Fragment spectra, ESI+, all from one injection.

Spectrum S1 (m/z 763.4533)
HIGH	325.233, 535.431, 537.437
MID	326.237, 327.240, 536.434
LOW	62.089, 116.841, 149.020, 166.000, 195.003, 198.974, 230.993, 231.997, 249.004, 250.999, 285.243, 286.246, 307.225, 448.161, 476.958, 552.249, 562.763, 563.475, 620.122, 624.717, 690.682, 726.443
Ion formula probably C37H70NaO12S+. What was isolated is the M+2 isotope of that ion. Retention time: 12.2 min.

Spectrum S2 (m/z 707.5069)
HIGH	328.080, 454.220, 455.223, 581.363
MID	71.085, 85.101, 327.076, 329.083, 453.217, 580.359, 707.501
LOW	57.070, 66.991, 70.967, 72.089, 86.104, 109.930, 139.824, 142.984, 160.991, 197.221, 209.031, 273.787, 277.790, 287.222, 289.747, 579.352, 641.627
Ion formula probably C45H70O4P+. What was isolated is the M+2 isotope of that ion. Retention time: 13.8 min.

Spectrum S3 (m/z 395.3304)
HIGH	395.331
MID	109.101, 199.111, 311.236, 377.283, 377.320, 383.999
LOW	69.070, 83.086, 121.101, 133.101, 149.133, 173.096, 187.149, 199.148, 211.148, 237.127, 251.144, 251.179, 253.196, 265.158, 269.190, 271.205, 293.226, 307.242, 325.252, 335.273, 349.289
The ion is C28H43O+. Retention time: 10.6 min.

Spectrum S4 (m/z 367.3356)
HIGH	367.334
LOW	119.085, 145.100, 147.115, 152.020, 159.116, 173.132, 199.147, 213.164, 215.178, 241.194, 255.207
[M+H-2H2O]+ of C27H46O2; a weak lead is 26-hydroxycholesterol, CC(CO)CCCC(C)C1CCC2C3CC=C4CC(O)CCC4(C)C3CCC12C or something close to it. Estimated probability 0.64. Retention time: 10.9 min.
Candidates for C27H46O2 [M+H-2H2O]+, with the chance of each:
CC(C)CCCC(C)C1CCC2C3CC=C4CC(O)CCC4(C)C3CC(O)C12C: 0.15
26-hydroxycholesterol, CC(CO)CCCC(C)C1CCC2C3CC=C4CC(O)CCC4(C)C3CCC12C: 0.06
25-Hydroxycholesterol, CC(CCCC(C)(C)O)C1CCC2C3CC=C4CC(O)CCC4(C)C3CCC12C: 0.04
CC(C)CCCC(C)C1CC(O)C2C3=CCC4CC(O)CCC4(C)C3CCC12C: 0.04
something else: 0.71
Fragment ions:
367.334 precursor
241.194 C18H25+ loss of C9H18
215.178 C16H23+ loss of C11H20
213.164 C16H21+ loss of C11H22
199.147 C15H19+ loss of C12H24
173.132 C13H17+ loss of C14H26
159.116 C12H15+
147.115 C11H15+
145.100 C11H13+
119.085 C9H11+

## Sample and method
Source given for the study: environmental samples
Instrument: LTQ Orbitrap Elite
Sample: material: seawater or river water; extract: PPL solid-phase extraction; setting: surf zone; latitude and longitude as deposited: 32.58 N, 117.13 W; method: LC-MS/MS positive mode, LTQ Orbitrap Elite; site: Imperial Beach
Project: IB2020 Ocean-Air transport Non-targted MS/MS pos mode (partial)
